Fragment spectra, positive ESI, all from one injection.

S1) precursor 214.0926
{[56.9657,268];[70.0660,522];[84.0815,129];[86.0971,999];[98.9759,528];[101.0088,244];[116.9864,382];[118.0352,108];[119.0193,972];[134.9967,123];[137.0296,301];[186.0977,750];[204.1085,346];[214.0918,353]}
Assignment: Precursor loses CO to 186.0977. No formula scored well. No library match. Energy setting: 27.5.

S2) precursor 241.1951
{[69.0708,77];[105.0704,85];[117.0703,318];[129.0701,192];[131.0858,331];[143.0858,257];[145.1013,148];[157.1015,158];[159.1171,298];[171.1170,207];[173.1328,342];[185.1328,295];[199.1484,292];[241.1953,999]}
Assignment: C18H25+; most likely C18H28O2 as [M+H-2H2O]+. No structure assigned. (p = 0.78). Energy setting: 27.5.
Candidates, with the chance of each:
- 19 norandrosterone, CC12CCC3C4CCC(O)CC4CCC3C1CCC2=O as [M+H-2H2O]+: 0.25
- CC1=C2CCC3C4=C(CCC3C2CC1)CC(O)CC4 as [M+H-H2O]+: 0.08
- CC12CCC3C4=C(CCCC4)CCC3C1CCC2=O as [M+H-H2O]+: 0.03
- not listed: 0.64
Peaks:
- m/z 241.1953 C18H25+ (precursor)
- m/z 199.1484 C15H19+
- m/z 185.1328 C14H17+
- m/z 173.1328 C13H17+
- m/z 171.1170 C13H15+
- m/z 159.1171 C12H15+
- m/z 157.1015 C12H13+
- m/z 145.1013 C11H13+
- m/z 143.0858 C11H11+
- m/z 131.0858 C10H11+
- m/z 129.0701 C10H9+
- m/z 117.0703 C9H9+
- m/z 105.0704 C8H9+
- m/z 69.0708 C5H9+

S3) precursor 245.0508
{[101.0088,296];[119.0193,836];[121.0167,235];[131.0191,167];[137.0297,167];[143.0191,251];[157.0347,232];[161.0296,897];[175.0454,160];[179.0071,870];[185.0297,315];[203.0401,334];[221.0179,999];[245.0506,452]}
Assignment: Precursor loses C2H2O to 203.0401, C2H4O2 to 185.0297. No formula scored well. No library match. Energy setting: 27.5.

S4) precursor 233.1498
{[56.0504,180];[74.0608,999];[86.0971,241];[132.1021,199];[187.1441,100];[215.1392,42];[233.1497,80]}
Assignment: C10H21N2O4+; most likely C10H20N2O4 as [M+H]+. No structure assigned. Class: Carboxylic acids and derivatives. (p = 0.99). Energy setting: 27.5.
Candidates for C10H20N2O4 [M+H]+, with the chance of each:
- Threonylleucine, CC(C)CC(NC(=O)C(N)C(C)O)C(=O)O: 0.30
- Thr-Ile, CCC(C)C(NC(=O)C(N)C(C)O)C(=O)O: 0.10
- not listed: 0.60
Peaks:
- m/z 233.1497 C10H21N2O4+ (precursor)
- m/z 215.1392 C10H19N2O3+
- m/z 187.1441 C9H19N2O2+
- m/z 132.1021 C6H14NO2+
- m/z 86.0971 C5H12N+
- m/z 74.0608 C3H8NO+
- m/z 56.0504 C3H6N+

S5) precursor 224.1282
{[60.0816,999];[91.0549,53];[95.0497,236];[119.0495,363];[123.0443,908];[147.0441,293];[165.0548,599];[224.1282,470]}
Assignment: [M]+ of C12H18NO3, probably tyrosine betaine, C[N+](C)(C)C(Cc1ccc(O)cc1)C(=O)O. Class: Carboxylic acids and derivatives. (p = 0.75). Energy setting: 27.5.
Candidates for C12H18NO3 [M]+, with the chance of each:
- tyrosine betaine, C[N+](C)(C)C(Cc1ccc(O)cc1)C(=O)O: 0.75
- not listed: 0.25
Peaks:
- m/z 224.1282 C12H18NO3+ (precursor)
- m/z 165.0548 C9H9O3+ (*C(Cc1ccc(O)cc1)C(=O)O)
- m/z 147.0441 C9H7O2+
- m/z 123.0443 C7H7O2+
- m/z 119.0495 C8H7O+
- m/z 95.0497 C6H7O+ (*c1ccc(O)cc1)
- m/z 91.0549 C7H7+ benzyl/tropylium
- m/z 60.0816 C3H10N+ protonated trimethylamine

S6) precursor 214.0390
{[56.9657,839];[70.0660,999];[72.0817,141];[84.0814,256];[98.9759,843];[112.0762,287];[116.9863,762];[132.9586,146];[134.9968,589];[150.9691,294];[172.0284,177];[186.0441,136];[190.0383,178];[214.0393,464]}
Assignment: Probably not a sample metabolite as such: calcium adduct ion, CaC7H12NO4+. (p = 0.66). Energy setting: 27.5.

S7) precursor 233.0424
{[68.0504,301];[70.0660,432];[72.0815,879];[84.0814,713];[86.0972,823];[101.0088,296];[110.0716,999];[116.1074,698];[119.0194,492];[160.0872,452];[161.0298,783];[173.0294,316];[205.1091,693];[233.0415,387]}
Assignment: By mass alone: 110.0716 C5H8N3+, 84.0814 C5H10N+. Possible markers: 110.0716 (histidine immonium), 84.0814 (lysine or pipecolate immonium). No formula scored well. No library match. Energy setting: 27.5.

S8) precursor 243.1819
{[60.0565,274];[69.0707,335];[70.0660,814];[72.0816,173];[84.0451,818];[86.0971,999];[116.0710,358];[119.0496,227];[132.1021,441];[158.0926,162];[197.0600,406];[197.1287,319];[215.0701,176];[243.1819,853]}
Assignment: By mass alone: 158.0926 C6H12N3O2+, 132.1021 C6H14NO2+, 116.0710 C5H10NO2+, 86.0971 C5H12N+, 84.0451 C4H6NO+. Possible markers: 86.0971 (leucine or isoleucine immonium), 84.0451 (glutamate or glutamine fragment). No formula scored well. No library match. Energy setting: 27.5.

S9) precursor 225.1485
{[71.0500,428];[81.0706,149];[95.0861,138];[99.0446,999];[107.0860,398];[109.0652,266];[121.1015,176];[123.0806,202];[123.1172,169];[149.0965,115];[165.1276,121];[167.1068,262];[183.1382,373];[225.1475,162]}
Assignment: C13H21O3+; most likely C13H20O3 as [M+H]+. No structure assigned. (p = 0.84). Energy setting: 27.5.
Peaks:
- m/z 225.1475 C13H21O3+ (precursor)
- m/z 183.1382 C11H19O2+
- m/z 167.1068 C10H15O2+
- m/z 165.1276 C11H17O+
- m/z 149.0965 C10H13O+
- m/z 123.1172 C9H15+
- m/z 123.0806 C8H11O+
- m/z 121.1015 C9H13+
- m/z 109.0652 C7H9O+
- m/z 107.0860 C8H11+
- m/z 99.0446 C5H7O2+
- m/z 95.0861 C7H11+
- m/z 81.0706 C6H9+
- m/z 71.0500 C4H7O+

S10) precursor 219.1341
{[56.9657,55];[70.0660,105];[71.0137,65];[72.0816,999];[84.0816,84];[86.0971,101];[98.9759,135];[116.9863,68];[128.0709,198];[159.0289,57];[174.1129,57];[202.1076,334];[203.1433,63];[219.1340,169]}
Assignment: C9H19N2O4+; most likely C9H18N2O4 as [M+H]+. No structure assigned. (p = 0.83). Energy setting: 27.5.
Peaks:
- m/z 219.1340 C9H19N2O4+ (precursor)
- m/z 202.1076 C9H16NO4+
- m/z 174.1129 C8H16NO3+
- m/z 128.0709 C6H10NO2+
- m/z 86.0971 C5H12N+
- m/z 84.0816 C5H10N+
- m/z 72.0816 C4H10N+
- m/z 71.0137 C3H3O2+
- m/z 70.0660 C4H8N+

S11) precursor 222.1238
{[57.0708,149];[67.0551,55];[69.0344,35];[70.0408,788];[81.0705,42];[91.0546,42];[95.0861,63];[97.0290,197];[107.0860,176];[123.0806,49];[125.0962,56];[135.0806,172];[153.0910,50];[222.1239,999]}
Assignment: C11H16N3O2+; most likely C11H15N3O2 as [M+H]+. No structure assigned. (p = 0.76). Energy setting: 27.5.
Peaks:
- m/z 222.1239 C11H16N3O2+ (precursor)
- m/z 153.0910 C9H13O2+
- m/z 135.0806 C9H11O+
- m/z 125.0962 C8H13O+
- m/z 123.0806 C8H11O+
- m/z 107.0860 C8H11+
- m/z 97.0290 C5H5O2+
- m/z 95.0861 C7H11+
- m/z 91.0546 C7H7+
- m/z 81.0705 C6H9+
- m/z 69.0344 C4H5O+
- m/z 67.0551 C5H7+
- m/z 57.0708 C4H9+

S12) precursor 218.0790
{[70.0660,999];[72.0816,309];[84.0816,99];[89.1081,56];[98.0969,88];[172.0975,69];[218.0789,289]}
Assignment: By mass alone: 98.0969 C6H12N+. No formula scored well. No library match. Energy setting: 27.5.

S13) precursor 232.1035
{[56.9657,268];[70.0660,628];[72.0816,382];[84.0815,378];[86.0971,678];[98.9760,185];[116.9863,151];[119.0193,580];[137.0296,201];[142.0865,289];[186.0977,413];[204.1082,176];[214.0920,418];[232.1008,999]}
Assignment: Precursor loses CO to 204.1082, CH2O2 to 186.0977. No formula scored well. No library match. Energy setting: 27.5.

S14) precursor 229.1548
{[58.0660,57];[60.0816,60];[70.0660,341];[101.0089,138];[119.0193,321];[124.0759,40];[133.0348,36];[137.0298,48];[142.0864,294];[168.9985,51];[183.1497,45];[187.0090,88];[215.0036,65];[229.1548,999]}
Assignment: Tentative composition C11H21N2O3+. The call may need more than this one scan. (p = 0.84). Energy setting: 27.5.
Candidates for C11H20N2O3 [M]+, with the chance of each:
- Tmap, CC(C(=O)N1CCCC1C(=O)[O-])[N+](C)(C)C: 0.30
- not listed: 0.70
Peaks:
- m/z 229.1548 C11H21N2O3+ (precursor)
- m/z 183.1497 C10H19N2O+
- m/z 142.0864 C7H12NO2+
- m/z 124.0759 C7H10NO+
- m/z 70.0660 C4H8N+
- m/z 60.0816 C3H10N+
- m/z 58.0660 C3H8N+

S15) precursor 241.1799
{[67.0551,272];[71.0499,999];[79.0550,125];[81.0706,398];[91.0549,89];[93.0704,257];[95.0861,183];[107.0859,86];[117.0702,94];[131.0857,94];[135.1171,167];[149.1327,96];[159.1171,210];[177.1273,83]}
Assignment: C14H25O3+; most likely C14H24O3 as [M+H]+. No structure assigned. (p = 0.86). Energy setting: 27.5.
Candidates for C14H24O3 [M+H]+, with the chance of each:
- methyl 12-methoxydodeca-9,11-dienoate, COC=CC=CCCCCCCCC(=O)OC: 0.21
- not listed: 0.79
Peaks:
- m/z 177.1273 C12H17O+
- m/z 159.1171 C12H15+
- m/z 149.1327 C11H17+
- m/z 135.1171 C10H15+
- m/z 131.0857 C10H11+
- m/z 117.0702 C9H9+
- m/z 107.0859 C8H11+
- m/z 95.0861 C7H11+
- m/z 93.0704 C7H9+
- m/z 91.0549 C7H7+
- m/z 81.0706 C6H9+
- m/z 79.0550 C6H7+
- m/z 71.0499 C4H7O+
- m/z 67.0551 C5H7+

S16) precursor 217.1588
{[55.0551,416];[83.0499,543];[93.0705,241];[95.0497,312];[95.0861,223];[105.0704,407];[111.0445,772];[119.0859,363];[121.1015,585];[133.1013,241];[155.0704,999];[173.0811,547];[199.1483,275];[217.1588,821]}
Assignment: Composition C15H21O+; not identified further. (p = 0.99). Energy setting: 27.5.
Peaks:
- m/z 217.1588 C15H21O+ (precursor)
- m/z 199.1483 C15H19+
- m/z 133.1013 C10H13+
- m/z 121.1015 C9H13+
- m/z 119.0859 C9H11+
- m/z 105.0704 C8H9+
- m/z 95.0861 C7H11+
- m/z 95.0497 C6H7O+
- m/z 93.0705 C7H9+
- m/z 83.0499 C5H7O+
- m/z 55.0551 C4H7+

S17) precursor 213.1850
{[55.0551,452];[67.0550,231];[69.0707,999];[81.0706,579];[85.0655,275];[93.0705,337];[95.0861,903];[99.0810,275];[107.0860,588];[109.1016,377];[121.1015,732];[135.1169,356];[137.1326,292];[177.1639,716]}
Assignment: C13H25O2+; most likely C13H24O2 as [M+H]+. No structure assigned. (p = 0.90). Energy setting: 27.5.
Peaks:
- m/z 177.1639 C13H21+
- m/z 137.1326 C10H17+
- m/z 135.1169 C10H15+
- m/z 109.1016 C8H13+
- m/z 107.0860 C8H11+
- m/z 99.0810 C6H11O+
- m/z 95.0861 C7H11+
- m/z 93.0705 C7H9+
- m/z 85.0655 C5H9O+
- m/z 81.0706 C6H9+
- m/z 69.0707 C5H9+
- m/z 67.0550 C5H7+
- m/z 55.0551 C4H7+

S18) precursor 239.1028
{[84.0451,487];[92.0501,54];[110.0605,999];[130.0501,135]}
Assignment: Tentatively 2-amino-5-(2-hydroxyanilino)-5-oxopentanoic acid, NC(CCC(=O)Nc1ccccc1O)C(=O)O or a related isomer (C11H14N2O4, [M+H]+). Class: Carboxylic acids and derivatives. (p = 0.52). Energy setting: 27.5.
Candidates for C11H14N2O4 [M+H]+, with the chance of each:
- 2-amino-5-(2-hydroxyanilino)-5-oxopentanoic acid, NC(CCC(=O)Nc1ccccc1O)C(=O)O: 0.40
- gamma-Glutaminyl-4-hydroxybenzene, NC(CCC(=O)Nc1ccc(O)cc1)C(=O)O: 0.03
- not listed: 0.57
Peaks:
- m/z 130.0501 C5H8NO3+
- m/z 110.0605 C6H8NO+
- m/z 92.0501 C6H6N+
- m/z 84.0451 C4H6NO+

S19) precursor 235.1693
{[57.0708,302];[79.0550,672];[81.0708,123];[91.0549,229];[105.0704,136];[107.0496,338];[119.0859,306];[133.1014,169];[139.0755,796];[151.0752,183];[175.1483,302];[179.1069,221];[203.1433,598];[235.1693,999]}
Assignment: Precursor loses CH4O to 203.1433, C4H8 to 179.1069, C2H4O2 to 175.1483. By mass alone: 133.1014 C10H13+, 119.0859 C9H11+, 107.0496 C7H7O+, 105.0704 C8H9+, 91.0549 C7H7+. Possible markers: 91.0549 (benzyl or tropylium). No formula scored well. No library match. Energy setting: 27.5.

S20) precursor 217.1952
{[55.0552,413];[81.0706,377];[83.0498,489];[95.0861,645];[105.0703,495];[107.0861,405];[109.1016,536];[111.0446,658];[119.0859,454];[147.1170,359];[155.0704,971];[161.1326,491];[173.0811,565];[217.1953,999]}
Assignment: Tentative composition C16H25+. (p = 0.81). Energy setting: 27.5.
Peaks:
- m/z 217.1953 C16H25+ (precursor)
- m/z 161.1326 C12H17+
- m/z 147.1170 C11H15+
- m/z 119.0859 C9H11+
- m/z 109.1016 C8H13+
- m/z 107.0861 C8H11+
- m/z 105.0703 C8H9+
- m/z 95.0861 C7H11+
- m/z 81.0706 C6H9+
- m/z 55.0552 C4H7+

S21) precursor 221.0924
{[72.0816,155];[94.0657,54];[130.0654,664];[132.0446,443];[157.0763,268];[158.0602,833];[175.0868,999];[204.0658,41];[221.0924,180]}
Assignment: [M+H]+ of C11H12N2O3; best candidate, uncertain: Oxindolylalanine, NC(CC1C(=O)Nc2ccccc21)C(=O)O. (p = 0.63). Energy setting: 27.5.
Candidates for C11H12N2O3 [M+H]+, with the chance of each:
- Oxindolylalanine, NC(CC1C(=O)Nc2ccccc21)C(=O)O: 0.63
- O=C(O)C1CC2c3ccccc3NOC2N1: 0.04
- 2-(3-amino-2-oxo-3,4-dihydro-1H-quinolin-4-yl)acetic acid, NC1C(=O)Nc2ccccc2C1CC(=O)O: 0.04
- O=C(O)C1CC2(O)c3ccccc3NC2N1: 0.03
- not listed: 0.26
Peaks:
- m/z 221.0924 C11H13N2O3+ (precursor)
- m/z 204.0658 C11H10NO3+
- m/z 175.0868 C10H11N2O+
- m/z 158.0602 C10H8NO+
- m/z 157.0763 C10H9N2+
- m/z 132.0446 C8H6NO+
- m/z 130.0654 C9H8N+
- m/z 94.0657 C6H8N+

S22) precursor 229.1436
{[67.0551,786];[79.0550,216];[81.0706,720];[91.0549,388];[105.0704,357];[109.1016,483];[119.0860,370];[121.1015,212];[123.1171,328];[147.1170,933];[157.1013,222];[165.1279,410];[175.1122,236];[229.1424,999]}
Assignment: Precursor loses 3 H2O to 175.1122, CH2O2 + H2O to 165.1279. By mass alone: 165.1279 C11H17O+, 123.1171 C9H15+, 121.1015 C9H13+, 109.1016 C8H13+. No formula scored well. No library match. Energy setting: 27.5.

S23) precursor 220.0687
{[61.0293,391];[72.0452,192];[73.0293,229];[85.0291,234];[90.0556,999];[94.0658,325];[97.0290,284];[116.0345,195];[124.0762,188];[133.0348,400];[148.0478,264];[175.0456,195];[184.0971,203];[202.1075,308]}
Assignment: By mass alone: 124.0762 C7H10NO+, 116.0345 C4H6NO3+, 97.0290 C5H5O2+, 94.0658 C6H8N+, 90.0556 C3H8NO2+, 85.0291 C4H5O2+. No formula scored well. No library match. Energy setting: 27.5.

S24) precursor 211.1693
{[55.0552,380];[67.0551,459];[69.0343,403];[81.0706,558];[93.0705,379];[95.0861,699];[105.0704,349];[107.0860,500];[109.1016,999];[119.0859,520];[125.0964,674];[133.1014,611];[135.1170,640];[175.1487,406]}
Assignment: C13H23O2+; most likely C13H22O2 as [M+H]+. No structure assigned. (p = 0.80). Energy setting: 27.5.
Peaks:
- m/z 175.1487 C13H19+
- m/z 135.1170 C10H15+
- m/z 133.1014 C10H13+
- m/z 125.0964 C8H13O+
- m/z 109.1016 C8H13+
- m/z 107.0860 C8H11+
- m/z 105.0704 C8H9+
- m/z 95.0861 C7H11+
- m/z 93.0705 C7H9+
- m/z 81.0706 C6H9+
- m/z 69.0343 C4H5O+
- m/z 67.0551 C5H7+
- m/z 55.0552 C4H7+

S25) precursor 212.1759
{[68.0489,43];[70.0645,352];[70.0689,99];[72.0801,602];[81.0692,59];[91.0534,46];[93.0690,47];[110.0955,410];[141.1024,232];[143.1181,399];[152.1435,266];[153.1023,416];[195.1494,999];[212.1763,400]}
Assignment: C11H22N3O+; most likely C11H21N3O as [M+H]+. No structure assigned. (p = 0.76). Energy setting: 27.5.
Peaks:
- m/z 212.1763 C11H22N3O+ (precursor)
- m/z 195.1494 C11H19N2O+
- m/z 153.1023 C8H13N2O+
- m/z 152.1435 C10H18N+
- m/z 143.1181 C7H15N2O+
- m/z 141.1024 C7H13N2O+
- m/z 81.0692 C6H9+
- m/z 72.0801 C4H10N+
- m/z 70.0645 C4H8N+
- m/z 68.0489 C4H6N+

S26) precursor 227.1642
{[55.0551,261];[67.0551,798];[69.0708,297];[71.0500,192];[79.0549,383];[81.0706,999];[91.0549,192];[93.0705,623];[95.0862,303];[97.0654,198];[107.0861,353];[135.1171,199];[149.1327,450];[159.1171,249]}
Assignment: C13H23O3+; most likely C13H22O3 as [M+H]+. No structure assigned. Class: Fatty Acyls. (p = 0.78). Energy setting: 27.5.
Peaks:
- m/z 159.1171 C12H15+
- m/z 149.1327 C11H17+
- m/z 135.1171 C10H15+
- m/z 107.0861 C8H11+
- m/z 97.0654 C6H9O+
- m/z 95.0862 C7H11+
- m/z 93.0705 C7H9+
- m/z 91.0549 C7H7+
- m/z 81.0706 C6H9+
- m/z 79.0549 C6H7+
- m/z 71.0500 C4H7O+
- m/z 69.0708 C5H9+
- m/z 67.0551 C5H7+
- m/z 55.0551 C4H7+

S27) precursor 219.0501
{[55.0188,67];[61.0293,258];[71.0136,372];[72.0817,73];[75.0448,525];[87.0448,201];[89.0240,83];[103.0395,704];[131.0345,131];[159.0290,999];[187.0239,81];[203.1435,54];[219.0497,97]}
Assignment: C8H11O7+; most likely C8H10O7 as [M+H]+. No structure assigned. (p = 0.75). Energy setting: 27.5.
Peaks:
- m/z 219.0497 C8H11O7+ (precursor)
- m/z 187.0239 C7H7O6+
- m/z 159.0290 C6H7O5+
- m/z 131.0345 C5H7O4+
- m/z 103.0395 C4H7O3+
- m/z 89.0240 C3H5O3+
- m/z 87.0448 C4H7O2+
- m/z 75.0448 C3H7O2+
- m/z 71.0136 C3H3O2+
- m/z 61.0293 C2H5O2+
- m/z 55.0188 C3H3O+

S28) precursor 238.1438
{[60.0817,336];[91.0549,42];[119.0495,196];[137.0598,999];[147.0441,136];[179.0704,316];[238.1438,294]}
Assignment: C13H20NO3+; most likely C13H20NO3 as [M]+. No structure assigned. (p = 0.88). Energy setting: 27.5.
Candidates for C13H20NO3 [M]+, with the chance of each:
- COC(=O)C(Cc1ccc(O)cc1)[N+](C)(C)C (in silico): 0.22
- not listed: 0.78
Peaks:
- m/z 238.1438 C13H20NO3+ (precursor)
- m/z 179.0704 C10H11O3+
- m/z 137.0598 C8H9O2+
- m/z 119.0495 C8H7O+
- m/z 91.0549 C7H7+
- m/z 60.0817 C3H10N+

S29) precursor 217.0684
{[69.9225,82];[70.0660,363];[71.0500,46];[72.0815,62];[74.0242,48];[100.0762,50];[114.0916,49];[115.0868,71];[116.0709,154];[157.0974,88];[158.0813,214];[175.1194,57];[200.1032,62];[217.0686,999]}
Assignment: By mass alone: 74.0242 C2H4NO2+. No formula scored well. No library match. Energy setting: 27.5.

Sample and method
Source given for the study: Pterocarpus macrocarpus
Instrument: Q Exactive
Data set: Reference metabolome of Pterocarpus macrocarpus, several tissues, redundant spectra removed
